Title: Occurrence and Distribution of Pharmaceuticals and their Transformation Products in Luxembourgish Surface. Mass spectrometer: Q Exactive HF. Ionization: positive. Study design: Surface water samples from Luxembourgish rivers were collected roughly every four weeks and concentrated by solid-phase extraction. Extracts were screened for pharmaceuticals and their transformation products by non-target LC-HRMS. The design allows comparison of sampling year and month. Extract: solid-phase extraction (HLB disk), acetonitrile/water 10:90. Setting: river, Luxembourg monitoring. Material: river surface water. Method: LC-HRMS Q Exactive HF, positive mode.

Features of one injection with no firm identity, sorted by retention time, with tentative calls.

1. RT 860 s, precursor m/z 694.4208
177.1120 10 C8H17O4+
155.0702 6 C8H11O3+
133.0859 50 C6H13O3+
131.0704 4 C6H11O3+
113.0596 4 C6H9O2+
111.0440 7 C6H7O2+
95.0491 6 C6H7O+
89.0597 100 C4H9O2+
87.0441 20 C4H7O2+
73.0284 6 C3H5O2+
Call: Tentative composition C30H64NO16+.
Chance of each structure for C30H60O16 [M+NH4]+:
- OCCOCCOCCOCCOCCOCCOCCOC=COCCOCCOCCOCCOCCOCCOCCO (in silico) 0.12
- not listed 0.88

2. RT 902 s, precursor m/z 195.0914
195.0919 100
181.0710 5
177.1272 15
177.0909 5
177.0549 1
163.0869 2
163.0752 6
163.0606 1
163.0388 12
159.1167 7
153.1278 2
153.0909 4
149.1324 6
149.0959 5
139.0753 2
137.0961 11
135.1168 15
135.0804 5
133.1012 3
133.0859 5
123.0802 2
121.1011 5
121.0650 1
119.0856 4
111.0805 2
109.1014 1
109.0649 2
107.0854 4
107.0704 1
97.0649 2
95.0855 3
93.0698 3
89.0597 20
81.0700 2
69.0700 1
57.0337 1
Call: By mass alone: 107.0854 C8H11+, 89.0597 C4H9O2+, 69.0700 C5H9+, 57.0337 C3H5O+. Commonly read as 89.0597 (polyethylene glycol unit), though other structures fit.

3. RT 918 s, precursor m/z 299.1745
284.0674 14
281.1533 4
215.0813 100 C12H11N2O2+ loss of C6H12
Call: Tentative composition C18H23N2O2+.
